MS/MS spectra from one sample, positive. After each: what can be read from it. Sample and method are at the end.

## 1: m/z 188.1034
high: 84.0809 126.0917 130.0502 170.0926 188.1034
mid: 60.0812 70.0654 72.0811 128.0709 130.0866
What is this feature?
Best ion formula, uncertain: C7H14N3O3+. Estimated probability 0.65. tR 17 s.
Peak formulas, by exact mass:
188.1034: precursor
170.0926: C7H12N3O2+ (loss of H2O)
130.0866: C6H12NO2+ (loss of CH2N2O)
130.0502: C5H8NO3+ (loss of C2H6N2)
128.0709: C6H10NO2+ (loss of CH4N2O)
84.0809: C5H10N+ (loss of C2H4N2O3)
72.0811: C4H10N+ (loss of C3H4N2O3)
70.0654: C4H8N+ (loss of C3H6N2O3)
60.0812: C3H10N+ (loss of C4H4N2O3)

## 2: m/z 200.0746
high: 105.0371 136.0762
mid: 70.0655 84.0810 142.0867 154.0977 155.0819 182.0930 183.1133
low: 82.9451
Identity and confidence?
Low-mass fragments fit 154.0977 C7H12N3O+, 142.0867 C7H12NO2+, 136.0762 C8H10NO+, 84.0810 C5H10N+, 70.0655 C4H8N+. Possible markers: 136.0762 (tyrosine immonium), 84.0810 (lysine or pipecolate immonium), 70.0655 (proline immonium). Formula candidates: C9H14NO2S+ (57% of fragment height). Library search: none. tR 18 s.

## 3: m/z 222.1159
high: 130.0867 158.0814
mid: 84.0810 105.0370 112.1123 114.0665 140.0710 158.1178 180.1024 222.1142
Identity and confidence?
Best ion formula, uncertain: C9H20NO3S+. Class: Carboxylic acids and derivatives. Estimated probability 0.65. tR 21 s.
Peak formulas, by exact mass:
222.1142: precursor
158.1178: C8H16NO2+ (loss of CH4OS)
158.0814: C7H12NO3+ (loss of C2H8S)
140.0710: C7H10NO2+ (loss of C2H10OS)
130.0867: C6H12NO2+ (loss of C3H8OS)
112.1123: C7H14N+ (loss of C2H6O3S)
105.0370: C4H9OS+ (loss of C5H11NO2)
84.0810: C5H10N+ (loss of C4H10O3S)

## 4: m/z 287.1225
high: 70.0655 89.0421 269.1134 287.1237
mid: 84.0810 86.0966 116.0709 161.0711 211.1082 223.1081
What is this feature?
Low-mass fragments fit 116.0709 C5H10NO2+, 86.0966 C5H12N+, 84.0810 C5H10N+, 70.0655 C4H8N+. Possible markers: 86.0966 (leucine or isoleucine immonium), 84.0810 (lysine or pipecolate immonium), 70.0655 (proline immonium). Formula: undetermined. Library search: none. tR 22 s.

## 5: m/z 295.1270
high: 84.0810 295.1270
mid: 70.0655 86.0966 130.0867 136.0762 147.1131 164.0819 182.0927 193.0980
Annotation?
Best ion formula, uncertain: C12H20N2NaO5+. This ion alone may not settle the call. Estimated probability 0.76. tR 25 s.
Peak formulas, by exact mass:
295.1270: precursor
193.0980: C10H13N2O2+ (loss of C2H7NaO3)
147.1131: C6H15N2O2+ (loss of C6H5NaO3)
136.0762: C8H10NO+ (loss of C4H10NNaO4)
130.0867: C6H12NO2+ (loss of C6H8NNaO3)
86.0966: C5H12N+
84.0810: C5H10N+
70.0655: C4H8N+

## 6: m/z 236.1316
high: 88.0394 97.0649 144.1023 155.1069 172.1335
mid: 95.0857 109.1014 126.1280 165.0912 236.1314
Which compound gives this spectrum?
Formula candidates: C10H22NO3S+ (76% of fragment height). Top candidate: [M+H]+ of C10H21NO3S. Under C10H22NO3S+: assigned ions: 172.1335 C9H18NO2+, 155.1069 C9H15O2+, 144.1023 C7H14NO2+, 126.1280 C8H16N+, 109.1014 C8H13+, 97.0649 C6H9O+, 95.0857 C7H11+, 88.0394 C3H6NO2+. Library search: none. tR 32 s.

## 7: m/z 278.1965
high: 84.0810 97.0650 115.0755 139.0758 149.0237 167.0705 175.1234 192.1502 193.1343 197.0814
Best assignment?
Best ion formula, uncertain: C13H28NO5+. tR 63 s.

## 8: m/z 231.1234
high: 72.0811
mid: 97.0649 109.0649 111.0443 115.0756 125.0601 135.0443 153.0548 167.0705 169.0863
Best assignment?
Low-mass fragments fit 169.0863 C9H13O3+, 125.0601 C7H9O2+, 115.0756 C6H11O2+, 111.0443 C6H7O2+, 109.0649 C7H9O+, 97.0649 C6H9O+, 72.0811 C4H10N+. Formula: undetermined. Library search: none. tR 64 s.

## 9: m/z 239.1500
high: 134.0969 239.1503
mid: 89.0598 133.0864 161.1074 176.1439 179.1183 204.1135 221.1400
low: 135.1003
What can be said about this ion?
Best ion formula, uncertain: C10H23O6+. A better scan would help confirm this. tR 73 s.

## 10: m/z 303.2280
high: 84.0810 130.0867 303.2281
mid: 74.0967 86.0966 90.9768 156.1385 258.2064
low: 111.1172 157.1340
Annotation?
C15H31N2O4+; most likely C15H30N2O4 as [M+H]+. No structure assigned. Class: Carboxylic acids and derivatives. Estimated probability 0.87. tR 94 s.
Chance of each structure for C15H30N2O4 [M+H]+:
CCCCCCC(O)CC(=O)NC(CCCCN)C(=O)O (in silico), p=14%
3-hydroxydecanoyl ornithine, CCCCCCCC(O)CC(=O)NC(CCCN)C(=O)O, p=11%
other, p=75%
Peak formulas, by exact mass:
303.2281: precursor
258.2064: C14H28NO3+ (loss of CH3NO)
157.1340: C8H17N2O+ (loss of C7H14O3)
156.1385: C9H18NO+ (loss of C6H13NO3)
130.0867: C6H12NO2+ (loss of C9H19NO2)
111.1172: C8H15+ (loss of C7H16N2O4)
86.0966: C5H12N+
84.0810: C5H10N+
74.0967: C4H12N+

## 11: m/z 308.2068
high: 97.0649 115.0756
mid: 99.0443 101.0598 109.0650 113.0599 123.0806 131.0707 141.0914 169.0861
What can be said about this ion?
C14H30NO6+; most likely C14H26O6 as [M+NH4]+. No structure assigned. Estimated probability 0.84. tR 116 s.
Peak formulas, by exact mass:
169.0861: C9H13O3+ (loss of C5H17NO3)
141.0914: C8H13O2+ (loss of C6H17NO4)
131.0707: C6H11O3+ (loss of C8H19NO3)
115.0756: C6H11O2+ (loss of C8H19NO4)
113.0599: C6H9O2+ (loss of C8H21NO4)
109.0650: C7H9O+ (loss of C7H21NO5)
101.0598: C5H9O2+
99.0443: C5H7O2+
97.0649: C6H9O+

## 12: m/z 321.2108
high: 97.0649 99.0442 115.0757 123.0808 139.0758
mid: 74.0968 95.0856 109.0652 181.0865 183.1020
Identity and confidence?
Low-mass fragments fit 115.0757 C6H11O2+, 109.0652 C7H9O+, 99.0442 C5H7O2+, 97.0649 C6H9O+, 95.0856 C7H11+, 74.0968 C4H12N+. Formula: undetermined. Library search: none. tR 138 s.

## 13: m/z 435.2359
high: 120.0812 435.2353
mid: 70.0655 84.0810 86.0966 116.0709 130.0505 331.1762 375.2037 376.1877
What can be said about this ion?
Low-mass fragments fit 130.0505 C5H8NO3+, 120.0812 C8H10N+, 116.0709 C5H10NO2+, 86.0966 C5H12N+, 84.0810 C5H10N+, 70.0655 C4H8N+. Possible markers: 120.0812 (phenylalanine immonium), 86.0966 (leucine or isoleucine immonium), 84.0810 (lysine or pipecolate immonium). Formula: undetermined. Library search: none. tR 146 s.

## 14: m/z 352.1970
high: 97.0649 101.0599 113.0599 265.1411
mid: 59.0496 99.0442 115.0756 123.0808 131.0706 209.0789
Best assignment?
C15H30NO8+; most likely C15H26O8 as [M+NH4]+. No structure assigned. Estimated probability 0.90. tR 157 s.
Peak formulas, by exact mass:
131.0706: C6H11O3+
115.0756: C6H11O2+
113.0599: C6H9O2+
101.0599: C5H9O2+
99.0442: C5H7O2+
97.0649: C6H9O+
59.0496: C3H7O+

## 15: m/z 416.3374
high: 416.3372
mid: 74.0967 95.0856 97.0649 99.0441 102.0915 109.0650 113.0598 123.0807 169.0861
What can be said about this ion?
Best ion formula, uncertain: C23H46NO5+. This spectrum alone may not be enough to confirm it. Estimated probability 0.55. tR 210 s.
Peak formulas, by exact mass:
416.3372: precursor
169.0861: C9H13O3+
113.0598: C6H9O2+
109.0650: C7H9O+
99.0441: C5H7O2+
97.0649: C6H9O+
95.0856: C7H11+

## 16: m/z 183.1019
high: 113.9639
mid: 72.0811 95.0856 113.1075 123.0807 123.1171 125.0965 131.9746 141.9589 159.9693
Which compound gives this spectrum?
C10H15O3+; most likely C10H14O3 as [M+H]+. No structure assigned. Much of the strong signal is not assigned to this ion. tR 246 s.

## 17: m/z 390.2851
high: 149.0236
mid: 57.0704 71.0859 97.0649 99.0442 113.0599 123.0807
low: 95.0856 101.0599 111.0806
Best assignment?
Best ion formula, uncertain: C20H40NO6+. This ion alone may not settle the call. Estimated probability 0.86. tR 250 s.
Peak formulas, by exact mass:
149.0236: C8H5O3+
113.0599: C6H9O2+
111.0806: C7H11O+
101.0599: C5H9O2+
99.0442: C5H7O2+
97.0649: C6H9O+
95.0856: C7H11+
71.0859: C5H11+
57.0704: C4H9+

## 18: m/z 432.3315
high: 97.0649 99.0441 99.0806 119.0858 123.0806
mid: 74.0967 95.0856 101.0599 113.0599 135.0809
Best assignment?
Formula candidates: C23H46NO6+ (100% of fragment height). Under C23H46NO6+: main product ions: 135.0809 C9H11O+, 119.0858 C9H11+, 113.0599 C6H9O2+, 101.0599 C5H9O2+, 99.0806 C6H11O+, 99.0441 C5H7O2+, 97.0649 C6H9O+, 95.0856 C7H11+. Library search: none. tR 294 s.

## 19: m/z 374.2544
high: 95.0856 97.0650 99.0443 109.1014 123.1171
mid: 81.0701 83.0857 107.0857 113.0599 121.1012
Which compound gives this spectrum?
C19H36NO6+; most likely C19H32O6 as [M+NH4]+. No structure assigned. Estimated probability 0.85. tR 299 s.
Peak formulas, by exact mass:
123.1171: C9H15+
113.0599: C6H9O2+
109.1014: C8H13+
107.0857: C8H11+
99.0443: C5H7O2+
97.0650: C6H9O+
95.0856: C7H11+
83.0857: C6H11+
81.0701: C6H9+

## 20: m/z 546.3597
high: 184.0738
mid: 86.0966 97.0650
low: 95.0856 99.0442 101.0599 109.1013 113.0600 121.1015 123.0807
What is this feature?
Low-mass fragments fit 113.0600 C6H9O2+, 109.1013 C8H13+, 101.0599 C5H9O2+, 99.0442 C5H7O2+, 97.0650 C6H9O+, 95.0856 C7H11+, 86.0966 C5H12N+. Formula candidates: C35H48NO4+ (92% of fragment height). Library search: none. tR 312 s.

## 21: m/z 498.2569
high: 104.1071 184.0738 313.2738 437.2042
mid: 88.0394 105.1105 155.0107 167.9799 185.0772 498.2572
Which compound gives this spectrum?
Low-mass fragments fit 104.1071 C5H14NO+, 88.0394 C3H6NO2+. Possible markers: 104.1071 (choline). Formula: undetermined. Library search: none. tR 313 s.

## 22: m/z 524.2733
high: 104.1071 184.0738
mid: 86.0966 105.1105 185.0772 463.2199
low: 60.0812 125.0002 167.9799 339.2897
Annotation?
Low-mass fragments fit 104.1071 C5H14NO+, 86.0966 C5H12N+, 60.0812 C3H10N+. Possible markers: 104.1071 (choline). Formula: undetermined. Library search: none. tR 322 s.

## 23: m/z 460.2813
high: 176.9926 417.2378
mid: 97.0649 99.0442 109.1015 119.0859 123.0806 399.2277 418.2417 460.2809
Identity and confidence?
Best ion formula, uncertain: C21H44NNaO6P+. This ion alone may not settle the call. Estimated probability 0.51. tR 323 s.
Peak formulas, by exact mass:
460.2809: precursor
417.2378: C19H39NaO6P+ (loss of C2H5N)
399.2277: C19H37NaO5P+ (loss of C2H7NO)
176.9926: C3H7NaO5P+
119.0859: C9H11+
109.1015: C8H13+
99.0442: C5H7O2+
97.0649: C6H9O+

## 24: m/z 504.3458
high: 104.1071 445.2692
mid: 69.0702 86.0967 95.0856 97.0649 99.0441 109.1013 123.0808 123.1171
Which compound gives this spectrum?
A weak lead: LPC 18:1, C26H52NO7P, [M+H-H2O]+. Estimated probability 0.58. tR 325 s.
Peak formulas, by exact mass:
123.1171: C9H15+
109.1013: C8H13+
104.1071: C5H14NO+
99.0441: C5H7O2+
97.0649: C6H9O+
95.0856: C7H11+
86.0967: C5H12N+
69.0702: C5H9+

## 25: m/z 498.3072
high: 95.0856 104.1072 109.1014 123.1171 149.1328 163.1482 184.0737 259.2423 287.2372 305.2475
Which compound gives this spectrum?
Formula candidates: C26H44NO8+ (100% of fragment height). Under C26H44NO8+: main product ions: 305.2475 C20H33O2+, 287.2372 C20H31O+, 259.2423 C19H31+, 163.1482 C12H19+, 149.1328 C11H17+, 123.1171 C9H15+, 109.1014 C8H13+, 95.0856 C7H11+. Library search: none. tR 327 s.

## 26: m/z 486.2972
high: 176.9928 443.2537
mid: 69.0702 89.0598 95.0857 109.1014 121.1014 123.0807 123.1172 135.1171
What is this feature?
Likely the lipid LPE O-18:2 (C23H46NO6P, [M+Na]+). This ion alone may not settle the call. Estimated probability 0.84. tR 330 s.
Peak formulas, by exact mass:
443.2537: C21H41NaO6P+ (loss of C2H5N)
176.9928: C3H7NaO5P+
135.1171: C10H15+
123.1172: C9H15+
109.1014: C8H13+
95.0857: C7H11+
69.0702: C5H9+

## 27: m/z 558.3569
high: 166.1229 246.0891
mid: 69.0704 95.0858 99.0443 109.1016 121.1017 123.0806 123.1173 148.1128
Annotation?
Low-mass fragments fit 166.1229 C10H16NO+, 148.1128 C10H14N+, 123.1173 C9H15+, 109.1016 C8H13+, 99.0443 C5H7O2+, 95.0858 C7H11+, 69.0704 C5H9+. Formula candidates: C36H48NO4+ (92% of fragment height). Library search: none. tR 332 s.

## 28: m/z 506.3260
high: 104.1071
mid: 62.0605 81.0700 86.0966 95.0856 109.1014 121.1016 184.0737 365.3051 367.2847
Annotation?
Best ion formula, uncertain: C25H49NO7P+. Estimated probability 0.70. tR 334 s.
Peak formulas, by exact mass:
367.2847: C22H39O4+ (loss of C3H10NO3P)
365.3051: C23H41O3+ (loss of C2H8NO4P)
184.0737: C5H15NO4P+
109.1014: C8H13+
104.1071: C5H14NO+
95.0856: C7H11+
86.0966: C5H12N+
81.0700: C6H9+
62.0605: C2H8NO+

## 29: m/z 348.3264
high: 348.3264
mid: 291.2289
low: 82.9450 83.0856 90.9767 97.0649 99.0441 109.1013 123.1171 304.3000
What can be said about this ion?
Best ion formula, uncertain: C23H42NO+. Estimated probability 0.73. tR 338 s.
Peak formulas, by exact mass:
348.3264: precursor
304.3000: C21H38N+ (loss of C2H4O)
123.1171: C9H15+
109.1013: C8H13+
97.0649: C6H9O+
83.0856: C6H11+

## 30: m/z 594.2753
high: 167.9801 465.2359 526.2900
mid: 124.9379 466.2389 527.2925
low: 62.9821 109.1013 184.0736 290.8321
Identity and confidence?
Low-mass fragments fit 109.1013 C8H13+. Formula: undetermined. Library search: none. tR 345 s.

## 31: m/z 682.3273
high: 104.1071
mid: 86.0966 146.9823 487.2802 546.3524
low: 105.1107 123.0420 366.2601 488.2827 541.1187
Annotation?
Low-mass fragments fit 104.1071 C5H14NO+, 86.0966 C5H12N+. Possible markers: 104.1071 (choline). Formula: undetermined. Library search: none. tR 351 s.

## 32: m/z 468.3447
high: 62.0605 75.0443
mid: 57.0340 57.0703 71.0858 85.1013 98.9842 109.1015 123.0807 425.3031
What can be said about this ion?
Best ion formula, uncertain: C23H51NO6P+. This spectrum alone may not be enough to confirm it. Estimated probability 0.53. tR 351 s.
Peak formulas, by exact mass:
425.3031: C21H46O6P+ (loss of C2H5N)
109.1015: C8H13+
98.9842: H4O4P+
85.1013: C6H13+
75.0443: C3H7O2+
71.0858: C5H11+
62.0605: C2H8NO+
57.0703: C4H9+
57.0340: C3H5O+

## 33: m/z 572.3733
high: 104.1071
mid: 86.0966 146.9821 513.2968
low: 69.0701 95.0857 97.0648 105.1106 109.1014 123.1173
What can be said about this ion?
Low-mass fragments fit 123.1173 C9H15+, 109.1014 C8H13+, 104.1071 C5H14NO+, 97.0648 C6H9O+, 95.0857 C7H11+, 86.0966 C5H12N+, 69.0701 C5H9+. Possible markers: 104.1071 (choline), 86.0966 (leucine or isoleucine immonium). Formula candidates: C37H50NO4+ (72% of fragment height). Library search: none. tR 353 s.

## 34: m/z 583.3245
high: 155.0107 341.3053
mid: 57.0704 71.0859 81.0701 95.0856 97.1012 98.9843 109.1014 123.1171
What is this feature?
Likely the lipid LPI 18:0 (C27H53O12P, [M+H-H2O]+). Estimated probability 0.79. tR 355 s.
Peak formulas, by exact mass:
341.3053: C21H41O3+
155.0107: C3H8O5P+
123.1171: C9H15+
109.1014: C8H13+
98.9843: H4O4P+
97.1012: C7H13+
95.0856: C7H11+
81.0701: C6H9+
71.0859: C5H11+
57.0704: C4H9+

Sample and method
Sample origin: Mus musculus
MS platform: Q Exactive
Sample: material: feces; treatment: mono-colonized with Paraprevotella clara
Data set: Mono-Colonized GF Reporter Mice
Repository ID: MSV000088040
